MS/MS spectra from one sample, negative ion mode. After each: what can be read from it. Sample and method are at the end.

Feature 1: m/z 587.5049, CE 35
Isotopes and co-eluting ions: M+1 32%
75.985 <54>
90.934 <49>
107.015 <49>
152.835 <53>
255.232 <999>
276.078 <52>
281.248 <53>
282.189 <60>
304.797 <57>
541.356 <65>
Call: Tentative composition C38H67O4-. This scan alone may not settle the call. Retention time: 2.8 min.
Fragment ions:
- m/z 281.248 C18H33O2-
- m/z 255.232 C16H31O2-

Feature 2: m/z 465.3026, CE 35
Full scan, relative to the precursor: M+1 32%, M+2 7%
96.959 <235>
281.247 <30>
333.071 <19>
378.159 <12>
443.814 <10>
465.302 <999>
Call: [M-H]- of C27H46O4S; a weak lead is cholesterol sulfate, CC(C)CCCC(C)C1CCC2C3CC=C4CC(OS(=O)(=O)O)CCC4(C)C3CCC12C or something close to it. Class: Steroids and steroid derivatives. Retention time: 2.8 min.
Ranked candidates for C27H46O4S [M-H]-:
- 0.47 cholesterol sulfate, CC(C)CCCC(C)C1CCC2C3CC=C4CC(OS(=O)(=O)O)CCC4(C)C3CCC12C
- 0.08 CC(CCC(C)(C)C)C1CCC2C3CC=C4CC(OS(=O)(=O)O)CCC4(C)C3CCC12C
- 0.05 CC(C)CCCC(C)C1CC2C3CC=C4CC(OS(=O)(=O)O)CCC4(C)C3CCC2(C)C1
- 0.04 CC(C)CCCC(C)C1CCC2C3CC=C4CCCC(OS(=O)(=O)O)C4(C)C3CCC12C
- 0.36 something else
Fragment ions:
- m/z 465.302 C27H45O4S- precursor
- m/z 281.247 C18H33O2- loss of C9H12O2S
- m/z 96.959 HO4S-

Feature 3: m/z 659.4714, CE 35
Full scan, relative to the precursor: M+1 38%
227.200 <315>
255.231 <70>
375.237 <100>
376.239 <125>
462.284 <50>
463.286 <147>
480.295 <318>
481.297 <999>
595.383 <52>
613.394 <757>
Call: Tentative composition C36H67O10-. Retention time: 2.8 min.
Fragment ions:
- m/z 481.297 C23H45O10- loss of C13H22
- m/z 463.286 C23H43O9- loss of C13H24O
- m/z 375.237 C19H35O7-
- m/z 255.231 C16H31O2-
- m/z 227.200 C14H27O2-

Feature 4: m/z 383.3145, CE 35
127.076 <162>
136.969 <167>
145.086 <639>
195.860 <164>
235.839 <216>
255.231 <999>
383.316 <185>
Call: C23H43O4-; most likely C23H44O4 as [M-H]-. No structure assigned. Class: Fatty Acyls. The spectrum may be mixed. Retention time: 2.8 min.
Ranked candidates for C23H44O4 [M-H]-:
- 0.06 CCCCCCCCCCCCCCCC(=O)OC(CCCCC)C(=O)O (in silico)
- 0.05 5-hexadecanoyloxyheptanoic acid, CCCCCCCCCCCCCCCC(=O)OC(CC)CCCC(=O)O
- 0.03 CCCCCCCCCCCCCCCC(=O)OCCCCCCC(=O)O (in silico)
- 0.86 something else
Fragment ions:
- m/z 383.316 C23H43O4- precursor
- m/z 255.231 C16H31O2- loss of C7H12O2
- m/z 145.086 C7H13O3-
- m/z 127.076 C7H11O2-

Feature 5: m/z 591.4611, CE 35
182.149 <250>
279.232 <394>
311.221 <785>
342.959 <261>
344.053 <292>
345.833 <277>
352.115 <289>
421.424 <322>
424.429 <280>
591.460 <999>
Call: Tentative composition C36H63O6-. This scan alone may not settle the call. The spectrum may be mixed. Retention time: 2.8 min.

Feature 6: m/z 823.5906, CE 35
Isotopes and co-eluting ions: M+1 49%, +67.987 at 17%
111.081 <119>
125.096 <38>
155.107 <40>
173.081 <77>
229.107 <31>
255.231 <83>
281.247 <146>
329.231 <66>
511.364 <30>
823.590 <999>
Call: C47H83O11-; most likely C47H84O11 as [M-H]-. No structure assigned. Retention time: 2.8 min.
Fragment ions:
- m/z 823.590 C47H83O11- precursor
- m/z 511.364 C29H51O7-
- m/z 329.231 C18H33O5-
- m/z 281.247 C18H33O2-
- m/z 255.231 C16H31O2-
- m/z 229.107 C11H17O5-
- m/z 173.081 C8H13O4-
- m/z 155.107 C9H15O2-
- m/z 125.096 C8H13O-
- m/z 111.081 C7H11O-

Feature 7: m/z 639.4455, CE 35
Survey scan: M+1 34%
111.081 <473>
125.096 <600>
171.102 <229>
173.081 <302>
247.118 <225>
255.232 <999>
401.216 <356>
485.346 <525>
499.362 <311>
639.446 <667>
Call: Tentative composition C36H63O9-. Retention time: 2.8 min.
Fragment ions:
- m/z 639.446 C36H63O9- precursor
- m/z 499.362 C28H51O7- loss of C8H12O2
- m/z 485.346 C27H49O7- loss of C9H14O2
- m/z 401.216 C20H33O8-
- m/z 255.232 C16H31O2-
- m/z 247.118 C11H19O6-
- m/z 173.081 C8H13O4-
- m/z 171.102 C9H15O3-
- m/z 125.096 C8H13O-
- m/z 111.081 C7H11O-

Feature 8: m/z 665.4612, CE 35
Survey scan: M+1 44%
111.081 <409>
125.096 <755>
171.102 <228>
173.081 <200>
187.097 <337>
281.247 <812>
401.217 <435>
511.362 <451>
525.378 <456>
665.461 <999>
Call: Tentative composition C38H65O9-. Retention time: 2.8 min.
Fragment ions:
- m/z 665.461 C38H65O9- precursor
- m/z 525.378 C30H53O7- loss of C8H12O2
- m/z 511.362 C29H51O7- loss of C9H14O2
- m/z 401.217 C20H33O8-
- m/z 281.247 C18H33O2-
- m/z 187.097 C9H15O4-
- m/z 173.081 C8H13O4-
- m/z 171.102 C9H15O3-
- m/z 125.096 C8H13O-
- m/z 111.081 C7H11O-

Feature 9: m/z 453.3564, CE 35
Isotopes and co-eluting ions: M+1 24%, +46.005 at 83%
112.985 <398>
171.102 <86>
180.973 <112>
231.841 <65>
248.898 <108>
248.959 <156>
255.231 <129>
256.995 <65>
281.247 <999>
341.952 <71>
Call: Tentative composition C27H49O5-. This ion alone may not settle the call. Retention time: 2.8 min.
Fragment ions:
- m/z 281.247 C18H33O2- loss of C9H16O3
- m/z 255.231 C16H31O2- loss of C11H18O3
- m/z 171.102 C9H15O3-

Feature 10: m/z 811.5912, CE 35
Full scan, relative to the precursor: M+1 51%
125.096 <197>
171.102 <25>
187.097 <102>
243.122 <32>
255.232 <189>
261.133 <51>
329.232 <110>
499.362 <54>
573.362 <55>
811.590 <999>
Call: C46H83O11-; most likely C46H84O11 as [M-H]-. No structure assigned. Retention time: 2.9 min.
Fragment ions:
- m/z 811.590 C46H83O11- precursor
- m/z 573.362 C30H53O10-
- m/z 499.362 C28H51O7-
- m/z 329.232 C18H33O5-
- m/z 261.133 C12H21O6-
- m/z 255.232 C16H31O2-
- m/z 243.122 C12H19O5-
- m/z 187.097 C9H15O4-
- m/z 171.102 C9H15O3-
- m/z 125.096 C8H13O-

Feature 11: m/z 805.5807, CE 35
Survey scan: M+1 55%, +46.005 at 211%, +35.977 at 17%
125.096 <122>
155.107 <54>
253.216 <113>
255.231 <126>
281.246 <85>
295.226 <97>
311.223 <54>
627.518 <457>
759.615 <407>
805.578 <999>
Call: Tentative composition C47H81O10-. This ion alone may not settle the call. Retention time: 2.9 min.
Fragment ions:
- m/z 805.578 C47H81O10- precursor
- m/z 311.223 C18H31O4-
- m/z 295.226 C18H31O3-
- m/z 281.246 C18H33O2-
- m/z 255.231 C16H31O2-
- m/z 253.216 C16H29O2-
- m/z 155.107 C9H15O2-
- m/z 125.096 C8H13O-

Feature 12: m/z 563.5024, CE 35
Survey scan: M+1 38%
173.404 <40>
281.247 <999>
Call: Composition C36H67O4-; not identified further. This scan alone may not settle the call. Retention time: 2.9 min.
Fragment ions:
- m/z 281.247 C18H33O2-

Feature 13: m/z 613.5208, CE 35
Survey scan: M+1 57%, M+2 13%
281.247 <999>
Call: Tentative composition C40H69O4-. Retention time: 2.9 min.
Fragment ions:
- m/z 281.247 C18H33O2-

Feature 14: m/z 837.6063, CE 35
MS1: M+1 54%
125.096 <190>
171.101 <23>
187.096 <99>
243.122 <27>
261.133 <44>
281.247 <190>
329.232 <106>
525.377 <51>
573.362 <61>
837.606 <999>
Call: C48H85O11-; most likely C48H86O11 as [M-H]-. No structure assigned. Retention time: 2.9 min.
Fragment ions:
- m/z 837.606 C48H85O11- precursor
- m/z 573.362 C30H53O10-
- m/z 525.377 C30H53O7-
- m/z 329.232 C18H33O5-
- m/z 281.247 C18H33O2-
- m/z 261.133 C12H21O6-
- m/z 243.122 C12H19O5-
- m/z 187.096 C9H15O4-
- m/z 171.101 C9H15O3-
- m/z 125.096 C8H13O-

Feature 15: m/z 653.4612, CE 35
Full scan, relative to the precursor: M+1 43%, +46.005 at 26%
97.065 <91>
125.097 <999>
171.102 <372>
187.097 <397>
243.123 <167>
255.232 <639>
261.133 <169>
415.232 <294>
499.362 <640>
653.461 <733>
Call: Tentative composition C37H65O9-. Retention time: 2.9 min.
Fragment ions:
- m/z 653.461 C37H65O9- precursor
- m/z 499.362 C28H51O7- loss of C9H14O2
- m/z 415.232 C21H35O8-
- m/z 261.133 C12H21O6-
- m/z 255.232 C16H31O2-
- m/z 243.123 C12H19O5-
- m/z 187.097 C9H15O4-
- m/z 171.102 C9H15O3-
- m/z 125.097 C8H13O-
- m/z 97.065 C6H9O-

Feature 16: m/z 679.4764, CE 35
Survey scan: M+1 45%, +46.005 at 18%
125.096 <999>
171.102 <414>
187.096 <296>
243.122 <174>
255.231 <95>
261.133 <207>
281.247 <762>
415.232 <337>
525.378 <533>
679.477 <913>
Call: Tentative composition C39H67O9-. Retention time: 2.9 min.
Fragment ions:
- m/z 679.477 C39H67O9- precursor
- m/z 525.378 C30H53O7- loss of C9H14O2
- m/z 415.232 C21H35O8-
- m/z 281.247 C18H33O2-
- m/z 261.133 C12H21O6-
- m/z 255.231 C16H31O2-
- m/z 243.122 C12H19O5-
- m/z 187.096 C9H15O4-
- m/z 171.102 C9H15O3-
- m/z 125.096 C8H13O-

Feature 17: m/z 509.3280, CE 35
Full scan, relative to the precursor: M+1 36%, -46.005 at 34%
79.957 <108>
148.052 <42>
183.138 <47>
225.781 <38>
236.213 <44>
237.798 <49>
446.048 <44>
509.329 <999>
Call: Composition C29H49O5S-; not identified further. Class: Prenol lipids. This scan alone may not settle the call. Retention time: 2.9 min.
Fragment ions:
- m/z 509.329 C29H49O5S- precursor
- m/z 183.138 C11H19O2-

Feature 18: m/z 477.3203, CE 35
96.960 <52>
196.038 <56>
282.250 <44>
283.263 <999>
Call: Tentative composition C28H45O6-. The spectrum may be mixed. Retention time: 2.9 min.
Fragment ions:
- m/z 283.263 C18H35O2- loss of C10H10O4

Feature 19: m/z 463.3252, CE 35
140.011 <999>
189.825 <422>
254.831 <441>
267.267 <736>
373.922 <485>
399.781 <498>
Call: Tentative composition C28H47O3S-. This ion alone may not settle the call. Much of the strong signal is not assigned to this ion. Retention time: 3.0 min.

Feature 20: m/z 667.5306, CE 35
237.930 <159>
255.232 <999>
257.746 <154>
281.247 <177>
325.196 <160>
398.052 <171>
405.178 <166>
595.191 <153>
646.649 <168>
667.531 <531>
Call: Candidate ion formulas, none certain: C43H71O5- (score 0.24, explains 48%). The spectrum may be mixed. Retention time: 3.1 min.

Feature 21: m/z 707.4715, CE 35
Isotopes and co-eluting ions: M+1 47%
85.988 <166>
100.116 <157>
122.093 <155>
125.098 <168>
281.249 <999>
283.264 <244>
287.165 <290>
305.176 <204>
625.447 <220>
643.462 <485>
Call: C38H66F3O8-; most likely C36H66O6 as [M+CF3COO]-. No structure assigned. This ion alone may not settle the call. Retention time: 3.1 min.
Fragment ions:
- m/z 643.462 C36H64FO8- loss of C2H2F2
- m/z 283.264 C18H35O2-
- m/z 281.249 C18H33O2-
- m/z 125.098 C8H13O-

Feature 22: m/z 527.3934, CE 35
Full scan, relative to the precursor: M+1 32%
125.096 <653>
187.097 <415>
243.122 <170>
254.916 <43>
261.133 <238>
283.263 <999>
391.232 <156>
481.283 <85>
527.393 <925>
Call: Tentative composition C30H55O7-. Retention time: 3.1 min.
Fragment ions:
- m/z 527.393 C30H55O7- precursor
- m/z 283.263 C18H35O2-
- m/z 261.133 C12H21O6-
- m/z 243.122 C12H19O5-
- m/z 187.097 C9H15O4-
- m/z 125.096 C8H13O-

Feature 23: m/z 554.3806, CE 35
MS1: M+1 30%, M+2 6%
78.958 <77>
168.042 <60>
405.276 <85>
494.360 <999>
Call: Tentatively the lipid LPC O-18:0 (C26H56NO6P, [M+HCOO]-). Retention time: 3.1 min.
Fragment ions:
- m/z 494.360 C25H53NO6P- loss of C2H4O2
- m/z 405.276 C21H42O5P- loss of C6H15NO3
- m/z 168.042 C4H11NO4P-
- m/z 78.958 O3P-

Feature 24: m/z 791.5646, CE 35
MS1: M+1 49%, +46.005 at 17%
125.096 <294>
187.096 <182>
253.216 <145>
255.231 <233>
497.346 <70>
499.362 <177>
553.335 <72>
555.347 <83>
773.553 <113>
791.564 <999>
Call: Tentative composition C46H79O10-. Retention time: 3.1 min.
Fragment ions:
- m/z 791.564 C46H79O10- precursor
- m/z 773.553 C46H77O9- loss of H2O
- m/z 555.347 C30H51O9-
- m/z 553.335 C30H49O9-
- m/z 499.362 C28H51O7-
- m/z 497.346 C28H49O7-
- m/z 255.231 C16H31O2-
- m/z 253.216 C16H29O2-
- m/z 187.096 C9H15O4-
- m/z 125.096 C8H13O-

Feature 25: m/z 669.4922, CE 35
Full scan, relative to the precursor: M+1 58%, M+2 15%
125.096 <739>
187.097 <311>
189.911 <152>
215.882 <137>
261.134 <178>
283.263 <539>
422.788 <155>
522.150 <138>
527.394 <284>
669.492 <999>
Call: Tentative composition C38H69O9-. Retention time: 3.2 min.
Fragment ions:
- m/z 669.492 C38H69O9- precursor
- m/z 527.394 C30H55O7- loss of C8H14O2
- m/z 283.263 C18H35O2-
- m/z 261.134 C12H21O6-
- m/z 187.097 C9H15O4-
- m/z 125.096 C8H13O-

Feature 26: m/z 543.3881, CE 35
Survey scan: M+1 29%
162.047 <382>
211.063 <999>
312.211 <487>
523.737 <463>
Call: Tentative composition C30H55O8-. This ion alone may not settle the call. Much of the strong signal is not assigned to this ion. Retention time: 3.2 min.

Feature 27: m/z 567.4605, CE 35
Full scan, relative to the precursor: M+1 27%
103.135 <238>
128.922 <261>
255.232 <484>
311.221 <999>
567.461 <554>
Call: Tentative composition C34H63O6-. Retention time: 3.3 min.
Fragment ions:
- m/z 567.461 C34H63O6- precursor
- m/z 311.221 C18H31O4-
- m/z 255.232 C16H31O2-

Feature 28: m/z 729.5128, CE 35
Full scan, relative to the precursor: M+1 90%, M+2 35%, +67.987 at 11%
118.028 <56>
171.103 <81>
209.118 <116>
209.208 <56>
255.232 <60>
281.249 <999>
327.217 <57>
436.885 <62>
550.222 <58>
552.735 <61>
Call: Candidate ion formulas, none certain: C40H73O11- (score 0.54, explains 53%); C47H69O6- (score 0.11, explains 53%). The first would be C40H74O11 as [M-H]-. If C40H73O11-: assigned ions: 327.217 C18H31O5-, 281.249 C18H33O2-, 255.232 C16H31O2-, 209.118 C12H17O3-, 171.103 C9H15O3-. Retention time: 3.3 min.

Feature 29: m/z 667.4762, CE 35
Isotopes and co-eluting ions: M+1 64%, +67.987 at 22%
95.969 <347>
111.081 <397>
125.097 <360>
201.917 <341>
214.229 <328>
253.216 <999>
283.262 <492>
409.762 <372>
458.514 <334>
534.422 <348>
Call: Tentative composition C38H67O9-. This scan alone may not settle the call. Retention time: 3.3 min.
Ranked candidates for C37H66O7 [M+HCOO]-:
- 0.11 Bullatacin, CCCCCCCCCCC(O)C1CCC(C2CCC(C(O)CCCCCCCCCCC(O)CC3=CC(C)OC3=O)O2)O1
- 0.89 something else
Fragment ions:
- m/z 283.262 C18H35O2-
- m/z 253.216 C16H29O2-
- m/z 125.097 C8H13O-
- m/z 111.081 C7H11O-

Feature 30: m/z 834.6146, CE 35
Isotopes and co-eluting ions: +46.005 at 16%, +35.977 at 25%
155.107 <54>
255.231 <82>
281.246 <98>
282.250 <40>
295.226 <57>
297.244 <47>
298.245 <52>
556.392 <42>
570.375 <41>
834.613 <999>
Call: Tentative composition C49H85O10-. The selected precursor is its M+1 isotope peak. Retention time: 3.3 min.

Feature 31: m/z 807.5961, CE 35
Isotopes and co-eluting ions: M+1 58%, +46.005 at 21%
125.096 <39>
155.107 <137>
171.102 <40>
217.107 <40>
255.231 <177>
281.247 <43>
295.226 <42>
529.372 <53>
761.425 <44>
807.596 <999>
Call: Tentative composition C47H83O10-. Retention time: 3.3 min.
Fragment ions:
- m/z 807.596 C47H83O10- precursor
- m/z 529.372 C29H53O8-
- m/z 295.226 C18H31O3-
- m/z 281.247 C18H33O2-
- m/z 255.231 C16H31O2-
- m/z 217.107 C10H17O5-
- m/z 171.102 C9H15O3-
- m/z 155.107 C9H15O2-
- m/z 125.096 C8H13O-

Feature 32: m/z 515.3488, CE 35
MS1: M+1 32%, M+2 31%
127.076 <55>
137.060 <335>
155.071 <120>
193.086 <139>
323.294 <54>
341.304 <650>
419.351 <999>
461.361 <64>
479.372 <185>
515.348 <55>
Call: Tentative composition C29H52ClO5-. Retention time: 3.4 min.
Fragment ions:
- m/z 515.348 C29H52ClO5- precursor
- m/z 479.372 C29H51O5- loss of HCl
- m/z 461.361 C29H49O4- loss of H3ClO
- m/z 419.351 C27H47O3- loss of C2H5ClO2
- m/z 341.304 C21H41O3- loss of C8H11ClO2
- m/z 323.294 C21H39O2- loss of C8H13ClO3
- m/z 193.086 C11H13O3-
- m/z 155.071 C8H11O3-
- m/z 137.060 C8H9O2-
- m/z 127.076 C7H11O2-

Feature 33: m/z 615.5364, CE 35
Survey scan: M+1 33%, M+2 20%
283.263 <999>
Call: Composition C40H71O4-; not identified further. This scan alone may not settle the call. Retention time: 3.4 min.
Fragment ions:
- m/z 283.263 C18H35O2-

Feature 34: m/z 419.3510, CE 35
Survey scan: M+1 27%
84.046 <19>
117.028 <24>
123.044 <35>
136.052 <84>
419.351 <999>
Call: Tentative composition C27H47O3-. This ion alone may not settle the call. Retention time: 3.4 min.
Fragment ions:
- m/z 419.351 C27H47O3- precursor
- m/z 123.044 C7H7O2-

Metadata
Species: Homo sapiens
Acquired on: Obitrap ID-X Tribrid
Time: 872 days post-mortem
Clinical group: deceased body donor
Material: tibial bone
Decomposition stage: Skeletonised
Method: HILIC, negative ESI, metabolomics
Project: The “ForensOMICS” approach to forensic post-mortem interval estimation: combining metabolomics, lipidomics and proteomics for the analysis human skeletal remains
